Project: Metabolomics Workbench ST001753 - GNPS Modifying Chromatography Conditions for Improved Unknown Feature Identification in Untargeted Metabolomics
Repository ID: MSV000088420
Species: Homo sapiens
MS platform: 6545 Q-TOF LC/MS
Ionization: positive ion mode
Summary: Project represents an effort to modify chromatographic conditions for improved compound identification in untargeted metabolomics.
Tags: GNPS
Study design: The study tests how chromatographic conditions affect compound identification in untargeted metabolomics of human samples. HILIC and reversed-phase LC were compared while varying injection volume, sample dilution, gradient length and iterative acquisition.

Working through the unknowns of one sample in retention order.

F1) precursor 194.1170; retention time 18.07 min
strong [>15%]: 58.065 [C3H8N+],135.045 [C8H7O2+],194.116 [precursor]
weak [<15%]: 55.017,82.073,107.046,148.078,176.105
Annotation?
Ion formula probably C11H16NO2+. The call may need more than this one scan.

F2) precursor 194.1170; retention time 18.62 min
strong [>15%]: 58.066,85.963,135.045 [C8H7O2+]
weak [<15%]: 59.072,60.082,107.051,176.072
What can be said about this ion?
Ion formula C11H16NO2+; adduct and structure open. A better scan would help confirm this.

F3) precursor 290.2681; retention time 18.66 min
strong [>15%]: 58.067,204.098,242.247 [C15H32NO+],245.183,290.269 [precursor]
weak [<15%]: 57.071,69.070 [C5H9+],118.082,186.854
Which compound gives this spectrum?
[M+H]+ of C16H35NO3; a weak lead is N,N-bis(2-hydroxyethyl)dodecan-1-amine oxide, CCCCCCCCCCCC[N+]([O-])(CCO)CCO or something close to it. Likely class: Organonitrogen compounds. A better scan would help confirm this.
Possible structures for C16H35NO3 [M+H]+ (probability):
- N,N-bis(2-hydroxyethyl)dodecan-1-amine oxide, CCCCCCCCCCCC[N+]([O-])(CCO)CCO, p=63%
- none of these, p=37%

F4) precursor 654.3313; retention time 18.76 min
strong [>15%]: 581.242 [C29H43O8P2+],637.303 [C33H51O8P2+],638.305
weak [<15%]: 45.046,637.876
Annotation?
Ion formula probably C33H54NO8P2+. The call may need more than this one scan.
Possible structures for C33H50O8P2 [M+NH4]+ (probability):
- CC(C)(C)c1ccc(OP2(=O)OCC3(CO2)COP(=O)(Oc2ccc(C(C)(C)C)cc2C(C)(C)C)OC3)c(C(C)(C)C)c1, p=30%
- none of these, p=70%

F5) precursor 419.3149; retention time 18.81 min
strong [>15%]: 43.055 [C3H7+],57.071 [C4H9+],71.086 [C5H11+],85.102 [C6H13+],149.022 [C8H5O3+]
weak [<15%]: 40.963,69.070 [C5H9+],401.296
Best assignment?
C26H43O4+; most likely C26H42O4 as [M+H]+. No structure assigned. Likely class: Benzene and substituted derivatives.
Possible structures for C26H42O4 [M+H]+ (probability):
- Diisononyl phthalate, CC(C)CCCCCCOC(=O)c1ccccc1C(=O)OCCCCCCC(C)C, p=30%
- Bis(3,5,5-trimethylhexyl) phthalate, CC(CCOC(=O)c1ccccc1C(=O)OCCC(C)CC(C)(C)C)CC(C)(C)C, p=5%
- bis(2,4-dimethylheptyl) benzene-1,2-dicarboxylate, CCCC(C)CC(C)COC(=O)c1ccccc1C(=O)OCC(C)CC(C)CCC, p=3%
- none of these, p=62%

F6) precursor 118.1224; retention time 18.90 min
strong [>15%]: 58.066 [C3H8N+],59.073,72.081 [C4H10N+]
weak [<15%]: 44.051,45.034 [C2H5O+],74.097 [C4H12N+],100.112 [C6H14N+],118.122 [precursor]
Best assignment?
[M+H]+ of C6H15NO, probably N,N-Diethylethanolamine, CCN(CC)CCO. Likely class: Organonitrogen compounds.
Possible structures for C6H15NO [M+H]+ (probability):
- N,N-Diethylethanolamine, CCN(CC)CCO, p=80%
- none of these, p=20%

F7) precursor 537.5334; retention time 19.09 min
strong [>15%]: 281.051,281.295 [C18H37N2+],282.278 [C18H36NO+],283.271,299.303 [C18H39N2O+],300.306,537.536 [precursor]
weak [<15%]: 74.045,254.243,341.022,342.014,416.039,519.525 [C34H67N2O+],520.528
Identity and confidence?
[M+H]+ of C34H68N2O2; a weak lead is N-[2-(hexadecanoylamino)ethyl]hexadecanamide, CCCCCCCCCCCCCCCC(=O)NCCNC(=O)CCCCCCCCCCCCCCC or something close to it. Likely class: Fatty Acyls. A better scan would help confirm this.
Possible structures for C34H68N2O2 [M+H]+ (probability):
- N-[2-(hexadecanoylamino)ethyl]hexadecanamide, CCCCCCCCCCCCCCCC(=O)NCCNC(=O)CCCCCCCCCCCCCCC, p=63%
- none of these, p=37%

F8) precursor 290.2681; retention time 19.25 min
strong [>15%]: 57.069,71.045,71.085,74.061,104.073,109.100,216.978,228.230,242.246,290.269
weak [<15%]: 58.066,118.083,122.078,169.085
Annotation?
C16H36NO3+; most likely C16H35NO3 as [M+H]+. No structure assigned.

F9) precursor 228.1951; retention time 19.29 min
strong [>15%]: 53.039 [C4H5+],55.054 [C4H7+],69.067,73.064 [C4H9O+],81.068,83.085 [C6H11+],95.085 [C7H11+],100.076 [C5H10NO+],109.099,111.043,133.099
weak [<15%]: 73.038,85.062,212.061
Identity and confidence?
C13H26NO2+; most likely C13H25NO2 as [M+H]+. No structure assigned.

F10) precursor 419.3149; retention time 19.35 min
strong [>15%]: 43.055 [C3H7+],57.071,71.085 [C5H11+],85.101 [C6H13+],149.023 [C8H5O3+]
weak [<15%]: 100.111,150.026
Best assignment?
C26H43O4+; most likely C26H42O4 as [M+H]+. No structure assigned. Likely class: Benzene and substituted derivatives.
Possible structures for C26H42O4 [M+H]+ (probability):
- Diisononyl phthalate, CC(C)CCCCCCOC(=O)c1ccccc1C(=O)OCCCCCCC(C)C, p=30%
- Bis(3,5,5-trimethylhexyl) phthalate, CC(CCOC(=O)c1ccccc1C(=O)OCCC(C)CC(C)(C)C)CC(C)(C)C, p=5%
- bis(2,4-dimethylheptyl) benzene-1,2-dicarboxylate, CCCC(C)CC(C)COC(=O)c1ccccc1C(=O)OCC(C)CC(C)CCC, p=3%
- none of these, p=62%

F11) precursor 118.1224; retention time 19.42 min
strong [>15%]: 44.050 [C2H6N+],45.034 [C2H5O+],58.066 [C3H8N+],59.073,72.081 [C4H10N+],100.112 [C6H14N+]
weak [<15%]: 74.096 [C4H12N+],118.121 [precursor]
Best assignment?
[M+H]+ of C6H15NO, probably N,N-Diethylethanolamine, CCN(CC)CCO. Likely class: Organonitrogen compounds.
Possible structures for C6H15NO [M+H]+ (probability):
- N,N-Diethylethanolamine, CCN(CC)CCO, p=80%
- none of these, p=20%

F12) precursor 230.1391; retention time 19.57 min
strong [>15%]: 107.062,124.087 [C6H10N3+],148.086 [C8H10N3+],230.139 [precursor]
weak [<15%]: 82.062,95.083,149.078,166.102,172.084,189.117
What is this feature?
Ion formula C12H16N5+; adduct and structure open. Likely class: Diazines. A better scan would help confirm this.

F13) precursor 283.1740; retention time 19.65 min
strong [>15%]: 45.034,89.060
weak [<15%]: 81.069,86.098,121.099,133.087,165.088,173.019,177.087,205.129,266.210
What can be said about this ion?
Ranked ion formulas (unconfirmed): C12H27O7+ (score 0.65, explains 50%). Top candidate: [M+H]+ of C12H26O7. Under C12H27O7+: fragment formulas: 133.087 C6H13O3+, 89.060 C4H9O2+, 45.034 C2H5O+.

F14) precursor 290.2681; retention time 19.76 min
strong [>15%]: 43.018 [C2H3O+],71.086 [C5H11+],242.246 [C15H32NO+],290.270 [precursor]
weak [<15%]: 43.053,56.050 [C3H6N+],57.068,58.064,74.059,110.057,169.084,170.084,171.097
What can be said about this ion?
C16H36NO3+; most likely C16H35NO3 as [M+H]+. No structure assigned.

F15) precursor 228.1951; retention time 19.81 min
strong [>15%]: 55.054 [C4H7+],81.071,83.085 [C6H11+],95.086 [C7H11+],97.065 [C6H9O+],97.101 [C7H13+],107.088,109.100,147.120
weak [<15%]: 69.069,83.048,93.067,100.076 [C5H10NO+],182.179
Best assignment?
C13H26NO2+; most likely C13H25NO2 as [M+H]+. No structure assigned.

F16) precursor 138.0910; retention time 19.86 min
strong [>15%]: 43.019,79.054 [C6H7+],96.079,121.087 [C8H11N+•],138.090 [precursor]
weak [<15%]: 42.033 [C2H4N+],43.055 [C3H7+],81.057,93.050,95.074,96.041
What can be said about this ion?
Ion formula C8H12NO+; adduct and structure open. A better scan would help confirm this.
Possible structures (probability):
- 2,4,6-Trimethylpyridine 1-oxide, Cc1cc(C)[n+]([O-])c(C)c1 as [M+H]+, p=23%
- 1-hydroxy-2,4,5-trimethylpyridin-1-ium, Cc1cc(C)[n+](O)cc1C as [M]+, p=12%
- 1-hydroxy-2,3,6-trimethylpyridin-1-ium, Cc1ccc(C)[n+](O)c1C as [M]+, p=9%
- 1-hydroxy-2,3,4-trimethylpyridin-1-ium, Cc1cc[n+](O)c(C)c1C as [M]+, p=6%
- 2,3,5-trimethyl-1-oxidopyridin-1-ium, Cc1cc(C)c(C)[n+]([O-])c1 as [M+H]+, p=4%
- none of these, p=46%

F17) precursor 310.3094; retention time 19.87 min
strong [>15%]: 55.053 [C4H7+],57.034,57.070 [C4H9+],69.071,71.085 [C5H11+],83.085 [C6H11+],85.101 [C6H13+],95.082,98.069,99.081 [C6H11O+],111.080 [C7H11O+],125.097 [C8H13O+],137.093,167.146
Which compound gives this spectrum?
C20H40NO+; most likely C20H39NO as [M+H]+. No structure assigned.

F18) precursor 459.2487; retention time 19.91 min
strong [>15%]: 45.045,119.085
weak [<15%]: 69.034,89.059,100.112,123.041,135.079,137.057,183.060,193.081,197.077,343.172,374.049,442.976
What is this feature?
Fragments with one fitting formula: 119.085 C9H11+, 100.112 C6H14N+, 89.059 C4H9O2+, 69.034 C4H5O+.

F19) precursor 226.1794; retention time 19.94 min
strong [>15%]: 55.054 [C4H7+],67.055 [C5H7+],69.069,71.083,79.054 [C6H7+],82.064 [C5H8N+],83.087,107.086 [C8H11+],109.041,109.063,109.102 [C8H13+],111.079,111.117 [C8H15+],149.132 [C11H17+]
Identity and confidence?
Ion formula probably C13H24NO2+.

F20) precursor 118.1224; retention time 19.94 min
strong [>15%]: 44.050 [C2H6N+],45.034 [C2H5O+],58.065 [C3H8N+],59.073,72.081 [C4H10N+],100.112 [C6H14N+],118.122 [precursor]
weak [<15%]: 46.065 [C2H8N+],62.929,74.097 [C4H12N+]
Which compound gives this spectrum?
[M+H]+ of C6H15NO, probably N,N-Diethylethanolamine, CCN(CC)CCO. Likely class: Organonitrogen compounds.
Possible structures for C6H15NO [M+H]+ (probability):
- N,N-Diethylethanolamine, CCN(CC)CCO, p=80%
- none of these, p=20%

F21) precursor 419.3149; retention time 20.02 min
strong [>15%]: 43.055 [C3H7+],57.069 [C4H9+],71.086 [C5H11+],85.101 [C6H13+],149.023 [C8H5O3+]
weak [<15%]: 59.037,83.084,86.105,109.100,123.038,227.118,229.100,284.145,419.315 [precursor]
What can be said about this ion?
C26H43O4+; most likely C26H42O4 as [M+H]+. No structure assigned. Likely class: Benzene and substituted derivatives.
Possible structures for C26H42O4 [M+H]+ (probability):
- Diisononyl phthalate, CC(C)CCCCCCOC(=O)c1ccccc1C(=O)OCCCCCCC(C)C, p=30%
- Bis(3,5,5-trimethylhexyl) phthalate, CC(CCOC(=O)c1ccccc1C(=O)OCCC(C)CC(C)(C)C)CC(C)(C)C, p=5%
- bis(2,4-dimethylheptyl) benzene-1,2-dicarboxylate, CCCC(C)CC(C)COC(=O)c1ccccc1C(=O)OCC(C)CC(C)CCC, p=3%
- none of these, p=62%

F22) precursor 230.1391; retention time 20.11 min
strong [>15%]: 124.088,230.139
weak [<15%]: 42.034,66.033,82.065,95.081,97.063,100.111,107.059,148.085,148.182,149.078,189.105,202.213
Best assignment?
Ion formula C12H16N5+; adduct and structure open. A better scan would help confirm this.

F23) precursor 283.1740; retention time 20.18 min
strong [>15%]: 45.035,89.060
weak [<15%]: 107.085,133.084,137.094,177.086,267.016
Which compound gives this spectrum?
Fragments with one fitting formula: 107.085 C8H11+, 89.060 C4H9O2+. Possible markers: 89.060 (polyethylene glycol unit).

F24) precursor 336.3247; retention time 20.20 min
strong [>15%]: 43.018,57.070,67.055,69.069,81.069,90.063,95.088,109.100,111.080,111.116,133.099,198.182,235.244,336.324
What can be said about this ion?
Ion formula probably C22H42NO+.

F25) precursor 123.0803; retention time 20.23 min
strong [>15%]: 41.039 [C3H5+],43.018 [C2H3O+],44.032,55.054 [C4H7+],67.054 [C5H7+],93.058,95.086 [C7H11+],103.052,123.080 [precursor]
weak [<15%]: 79.055,95.039,95.114,96.044,105.066
What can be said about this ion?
Ion formula probably C8H11O+.
Possible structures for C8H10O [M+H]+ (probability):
- 4-methyl-3,4-dihydro-2H-cyclopenta[b]furan, CC1C=CC2=C1CCO2, p=13%
- 2,3-dihydrooxonine, C1=CC=COCCC=C1, p=4%
- none of these, p=83%

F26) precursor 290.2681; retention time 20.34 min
strong [>15%]: 43.018 [C2H3O+],56.050 [C3H6N+],57.070 [C4H9+],88.074,122.082,242.247 [C15H32NO+],290.270 [precursor]
weak [<15%]: 43.055 [C3H7+],45.034 [C2H5O+],69.071,74.060 [C3H8NO+],118.083,159.111,219.170
Best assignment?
[M+H]+ of C16H35NO3; a weak lead is N,N-bis(2-hydroxyethyl)dodecan-1-amine oxide, CCCCCCCCCCCC[N+]([O-])(CCO)CCO or something close to it. Likely class: Organonitrogen compounds.
Possible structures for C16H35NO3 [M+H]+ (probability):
- N,N-bis(2-hydroxyethyl)dodecan-1-amine oxide, CCCCCCCCCCCC[N+]([O-])(CCO)CCO, p=38%
- none of these, p=62%

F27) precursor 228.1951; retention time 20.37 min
strong [>15%]: 55.055 [C4H7+],56.049 [C3H6N+],67.054 [C5H7+],69.071,71.049 [C4H7O+],81.069 [C6H9+],83.085 [C6H11+],91.053,95.085 [C7H11+],109.101 [C8H13+]
weak [<15%]: 57.069 [C4H9+],93.069 [C7H9+],97.102,111.042
What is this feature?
C13H26NO2+; most likely C13H25NO2 as [M+H]+. No structure assigned. Likely class: Fatty Acyls.
Possible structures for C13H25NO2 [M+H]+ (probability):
- 13-aminotridec-8-enoic acid, NCCCCC=CCCCCCCC(=O)O, p=13%
- none of these, p=87%

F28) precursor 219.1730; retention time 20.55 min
strong [>15%]: 43.017 [C2H3O+],57.070 [C4H9+],87.042,177.123,219.173 [precursor]
weak [<15%]: 123.077,135.079,149.128,201.201,203.145
What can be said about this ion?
Ion formula probably C15H23O+.

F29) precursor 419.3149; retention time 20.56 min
strong [>15%]: 57.070 [C4H9+],71.086 [C5H11+],85.101 [C6H13+],149.023 [C8H5O3+]
weak [<15%]: 45.045,96.088,108.044,271.145,326.018,385.258
What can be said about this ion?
C26H43O4+; most likely C26H42O4 as [M+H]+. No structure assigned. Likely class: Benzene and substituted derivatives.
Possible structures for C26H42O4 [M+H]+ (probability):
- Diisononyl phthalate, CC(C)CCCCCCOC(=O)c1ccccc1C(=O)OCCCCCCC(C)C, p=30%
- Bis(3,5,5-trimethylhexyl) phthalate, CC(CCOC(=O)c1ccccc1C(=O)OCCC(C)CC(C)(C)C)CC(C)(C)C, p=5%
- bis(2,4-dimethylheptyl) benzene-1,2-dicarboxylate, CCCC(C)CC(C)COC(=O)c1ccccc1C(=O)OCC(C)CC(C)CCC, p=3%
- none of these, p=62%
